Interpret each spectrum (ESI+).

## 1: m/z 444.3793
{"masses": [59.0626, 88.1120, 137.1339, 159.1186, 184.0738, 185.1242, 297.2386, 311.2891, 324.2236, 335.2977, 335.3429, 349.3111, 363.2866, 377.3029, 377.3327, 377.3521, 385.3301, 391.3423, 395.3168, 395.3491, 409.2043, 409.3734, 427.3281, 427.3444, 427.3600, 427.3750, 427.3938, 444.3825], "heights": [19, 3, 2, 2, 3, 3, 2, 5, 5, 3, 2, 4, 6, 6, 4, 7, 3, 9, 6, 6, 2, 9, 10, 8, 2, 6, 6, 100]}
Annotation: By mass alone: 88.1120 C5H14N+. No formula scored well. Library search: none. Retention 180 s.

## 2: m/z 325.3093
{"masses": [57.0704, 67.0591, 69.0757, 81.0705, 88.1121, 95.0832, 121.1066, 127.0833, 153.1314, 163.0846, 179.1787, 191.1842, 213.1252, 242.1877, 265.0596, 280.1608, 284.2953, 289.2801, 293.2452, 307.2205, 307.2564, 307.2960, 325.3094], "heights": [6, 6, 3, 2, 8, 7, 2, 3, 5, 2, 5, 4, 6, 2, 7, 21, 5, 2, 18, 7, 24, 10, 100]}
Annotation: By mass alone: 88.1121 C5H14N+, 81.0705 C6H9+, 57.0704 C4H9+. No formula scored well. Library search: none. Retention 191 s.

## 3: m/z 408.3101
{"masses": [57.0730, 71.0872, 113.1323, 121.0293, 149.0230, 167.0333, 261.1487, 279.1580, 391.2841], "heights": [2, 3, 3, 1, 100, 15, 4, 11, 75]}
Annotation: C24H42NO4+; most likely C24H38O4 as [M+NH4]+. No structure assigned. Likely class: Benzene and substituted derivatives. Retention 215 s.
Annotated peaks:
- m/z 391.2841 C24H39O4+ loss of NH3
- m/z 279.1580 C16H23O4+
- m/z 167.0333 C8H7O4+
- m/z 149.0230 C8H5O3+
Ranked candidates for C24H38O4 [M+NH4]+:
- Bis(2-ethylhexyl) terephthalate, CCCCC(CC)COC(=O)c1ccc(C(=O)OCC(CC)CCCC)cc1 0.30
- bis(2-ethylhexyl) benzene-1,3-dicarboxylate, CCCCC(CC)COC(=O)c1cccc(C(=O)OCC(CC)CCCC)c1 0.09
- dioctyl benzene-1,4-dicarboxylate, CCCCCCCCOC(=O)c1ccc(C(=O)OCCCCCCCC)cc1 0.06
- bis(6-methylheptyl) benzene-1,3-dicarboxylate, CC(C)CCCCCOC(=O)c1cccc(C(=O)OCCCCCC(C)C)c1 0.04
- dioctyl benzene-1,3-dicarboxylate, CCCCCCCCOC(=O)c1cccc(C(=O)OCCCCCCCC)c1 0.04
- something else 0.47

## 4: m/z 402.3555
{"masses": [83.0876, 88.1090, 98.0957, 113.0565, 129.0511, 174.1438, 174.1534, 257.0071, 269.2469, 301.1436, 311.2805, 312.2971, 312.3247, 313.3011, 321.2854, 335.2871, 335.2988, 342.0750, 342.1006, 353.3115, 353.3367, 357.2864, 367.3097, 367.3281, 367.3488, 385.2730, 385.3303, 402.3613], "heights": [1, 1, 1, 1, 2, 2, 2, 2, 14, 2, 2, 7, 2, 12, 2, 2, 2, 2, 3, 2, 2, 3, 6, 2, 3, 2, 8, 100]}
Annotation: Precursor loses NH3 to 385.3303. By mass alone: 98.0957 C6H12N+. No formula scored well. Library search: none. Retention 181 s.

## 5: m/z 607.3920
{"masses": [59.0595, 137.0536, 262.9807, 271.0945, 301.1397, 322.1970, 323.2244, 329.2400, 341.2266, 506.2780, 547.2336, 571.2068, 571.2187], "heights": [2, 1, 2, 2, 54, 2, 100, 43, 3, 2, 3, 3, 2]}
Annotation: Candidate ion formulas, none certain: C31H56N2NaO8+ (score 0.16, explains 82%). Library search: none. Retention 191 s.

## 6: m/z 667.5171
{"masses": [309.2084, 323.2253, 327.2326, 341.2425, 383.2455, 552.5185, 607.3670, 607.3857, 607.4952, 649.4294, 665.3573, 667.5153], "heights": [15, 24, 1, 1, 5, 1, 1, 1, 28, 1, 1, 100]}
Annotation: Precursor loses C2H4O2 to 607.4952. Candidate ion formulas, none certain: C38H72N2O5P+ (score 0.11, explains 85%). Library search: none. Retention 195 s.

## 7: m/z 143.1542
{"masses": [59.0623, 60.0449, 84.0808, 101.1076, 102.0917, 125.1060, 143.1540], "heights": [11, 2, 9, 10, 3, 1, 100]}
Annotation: C8H19N2+; most likely C8H18N2 as [M+H]+. No structure assigned. Likely class: Organonitrogen compounds. Retention 206 s.
Annotated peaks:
- m/z 143.1540 C8H19N2+ precursor
- m/z 101.1076 C5H13N2+ loss of C3H6
- m/z 84.0808 C5H10N+ loss of C3H9N
Ranked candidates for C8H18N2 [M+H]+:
- N,N'-di(propan-2-yl)ethene-1,2-diamine, CC(C)NC=CNC(C)C 0.06
- N,N'-di(propan-2-yl)ethanimidamide, CC(=NC(C)C)NC(C)C 0.06
- something else 0.88

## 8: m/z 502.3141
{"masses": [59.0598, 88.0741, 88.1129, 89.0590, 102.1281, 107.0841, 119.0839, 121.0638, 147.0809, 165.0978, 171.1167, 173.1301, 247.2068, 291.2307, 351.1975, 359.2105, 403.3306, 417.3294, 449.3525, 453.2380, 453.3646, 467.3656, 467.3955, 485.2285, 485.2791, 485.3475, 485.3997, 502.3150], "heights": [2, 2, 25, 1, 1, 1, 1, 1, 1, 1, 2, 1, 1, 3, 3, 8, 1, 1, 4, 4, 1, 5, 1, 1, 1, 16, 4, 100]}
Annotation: By mass alone: 171.1167 C13H15+, 88.1129 C5H14N+, 59.0598 C2H7N2+. No formula scored well. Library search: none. Retention 176 s.

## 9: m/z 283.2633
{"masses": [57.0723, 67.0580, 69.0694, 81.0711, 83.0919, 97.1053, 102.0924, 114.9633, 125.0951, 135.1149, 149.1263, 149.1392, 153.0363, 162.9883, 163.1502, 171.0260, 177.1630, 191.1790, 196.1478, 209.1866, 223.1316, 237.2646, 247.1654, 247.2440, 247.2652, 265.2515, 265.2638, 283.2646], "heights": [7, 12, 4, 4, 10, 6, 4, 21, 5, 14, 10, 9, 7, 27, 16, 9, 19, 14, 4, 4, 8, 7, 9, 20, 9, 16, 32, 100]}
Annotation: Tentative composition C18H35O2+. Retention 180 s.

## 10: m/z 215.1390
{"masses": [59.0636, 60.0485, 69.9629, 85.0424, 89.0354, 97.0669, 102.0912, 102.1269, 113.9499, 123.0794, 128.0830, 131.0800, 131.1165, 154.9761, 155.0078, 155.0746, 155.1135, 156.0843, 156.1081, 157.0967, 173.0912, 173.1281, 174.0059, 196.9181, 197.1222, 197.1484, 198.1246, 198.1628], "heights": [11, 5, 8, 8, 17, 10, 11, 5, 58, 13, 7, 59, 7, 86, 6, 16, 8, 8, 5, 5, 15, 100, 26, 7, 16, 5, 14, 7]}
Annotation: Precursor loses C2H2O to 173.1281, C3H6 to 173.0912. By mass alone: 173.0912 C7H13N2O3+, 102.1269 C6H16N+. No formula scored well. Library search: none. Retention 184 s.

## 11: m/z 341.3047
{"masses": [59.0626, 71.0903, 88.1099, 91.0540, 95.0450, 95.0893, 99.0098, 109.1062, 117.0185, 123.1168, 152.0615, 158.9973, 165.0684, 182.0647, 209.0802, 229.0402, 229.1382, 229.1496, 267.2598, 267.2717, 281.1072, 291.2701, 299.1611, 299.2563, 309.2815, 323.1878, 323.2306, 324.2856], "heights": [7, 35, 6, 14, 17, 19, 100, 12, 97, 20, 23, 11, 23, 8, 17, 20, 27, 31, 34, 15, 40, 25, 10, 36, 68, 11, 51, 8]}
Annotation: Tentative composition C21H41O3+. Retention 206 s.

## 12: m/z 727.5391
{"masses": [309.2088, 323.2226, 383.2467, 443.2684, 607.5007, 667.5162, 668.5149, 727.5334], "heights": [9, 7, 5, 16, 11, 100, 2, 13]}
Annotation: Precursor loses C2H4O2 to 667.5162. Candidate ion formulas, none certain: C40H76N2O7P+ (score 0.23, explains 100%). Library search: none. Retention 195 s.

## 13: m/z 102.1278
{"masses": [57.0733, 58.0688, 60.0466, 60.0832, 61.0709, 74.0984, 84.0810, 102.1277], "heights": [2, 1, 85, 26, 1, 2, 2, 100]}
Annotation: Tentative composition C6H16N+. Retention 201 s.

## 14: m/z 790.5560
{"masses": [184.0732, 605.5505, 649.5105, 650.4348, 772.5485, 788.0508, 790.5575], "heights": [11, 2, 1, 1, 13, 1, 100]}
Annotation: Tentative composition C42H81NO10P+. Likely class: Glycerophospholipids. Retention 216 s.
Annotated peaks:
- m/z 790.5575 C42H81NO10P+ precursor
- m/z 772.5485 C42H79NO9P+ loss of H2O
- m/z 650.4348 C33H65NO9P+
- m/z 605.5505 C39H73O4+
- m/z 184.0732 C5H15NO4P+

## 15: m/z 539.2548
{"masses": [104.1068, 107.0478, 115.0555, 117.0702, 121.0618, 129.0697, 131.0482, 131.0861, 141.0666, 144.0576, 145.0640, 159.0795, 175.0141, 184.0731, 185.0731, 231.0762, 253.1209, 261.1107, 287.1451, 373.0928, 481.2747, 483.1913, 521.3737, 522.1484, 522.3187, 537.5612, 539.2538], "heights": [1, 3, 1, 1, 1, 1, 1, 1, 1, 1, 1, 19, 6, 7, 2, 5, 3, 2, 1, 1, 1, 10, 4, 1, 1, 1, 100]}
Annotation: Precursor loses C4H8 to 483.1913. By mass alone: 131.0861 C10H11+, 104.1068 C5H14NO+. No formula scored well. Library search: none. Retention 176 s.

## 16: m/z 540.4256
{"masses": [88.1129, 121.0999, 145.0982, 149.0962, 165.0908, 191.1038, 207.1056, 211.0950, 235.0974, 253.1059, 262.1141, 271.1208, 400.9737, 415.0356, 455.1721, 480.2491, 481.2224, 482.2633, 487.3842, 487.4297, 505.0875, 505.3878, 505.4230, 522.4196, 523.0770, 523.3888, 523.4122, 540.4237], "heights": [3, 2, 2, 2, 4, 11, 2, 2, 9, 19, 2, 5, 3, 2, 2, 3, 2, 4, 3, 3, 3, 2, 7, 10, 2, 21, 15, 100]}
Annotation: Tentative composition C31H58NO6+. Retention 199 s.

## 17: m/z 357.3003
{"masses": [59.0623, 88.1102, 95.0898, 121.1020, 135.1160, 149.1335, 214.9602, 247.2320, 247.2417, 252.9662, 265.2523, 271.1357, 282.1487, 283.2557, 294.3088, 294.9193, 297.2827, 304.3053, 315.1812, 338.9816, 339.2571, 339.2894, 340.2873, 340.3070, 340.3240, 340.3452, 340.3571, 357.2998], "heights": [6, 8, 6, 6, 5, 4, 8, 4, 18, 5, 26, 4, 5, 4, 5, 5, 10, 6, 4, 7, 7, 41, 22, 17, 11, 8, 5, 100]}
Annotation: C21H41O4+; most likely C21H40O4 as [M+H]+. No structure assigned. Retention 179 s.

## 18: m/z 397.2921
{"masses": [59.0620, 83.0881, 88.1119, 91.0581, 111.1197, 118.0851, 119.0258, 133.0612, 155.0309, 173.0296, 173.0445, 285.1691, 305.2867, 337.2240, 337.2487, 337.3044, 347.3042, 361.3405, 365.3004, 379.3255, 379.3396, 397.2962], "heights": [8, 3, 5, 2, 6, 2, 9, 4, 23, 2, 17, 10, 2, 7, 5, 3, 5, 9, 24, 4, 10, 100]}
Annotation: By mass alone: 118.0851 C5H12NO2+, 88.1119 C5H14N+. No formula scored well. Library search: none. Retention 206 s.

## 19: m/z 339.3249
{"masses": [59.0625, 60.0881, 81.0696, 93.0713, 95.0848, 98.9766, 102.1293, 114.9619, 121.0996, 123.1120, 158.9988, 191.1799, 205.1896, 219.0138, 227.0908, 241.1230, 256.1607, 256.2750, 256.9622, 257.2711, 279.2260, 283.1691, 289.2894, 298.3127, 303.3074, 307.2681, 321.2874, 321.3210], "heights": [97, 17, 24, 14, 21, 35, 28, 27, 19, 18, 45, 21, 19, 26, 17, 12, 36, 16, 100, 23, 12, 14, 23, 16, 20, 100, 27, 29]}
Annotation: By mass alone: 95.0848 C7H11+, 81.0696 C6H9+. No formula scored well. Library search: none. Retention 214 s.

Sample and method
Sample origin: Mus musculus
This injection: method: positive mode; material: tibialis anterior skeletal muscle; genotype: wild type
Data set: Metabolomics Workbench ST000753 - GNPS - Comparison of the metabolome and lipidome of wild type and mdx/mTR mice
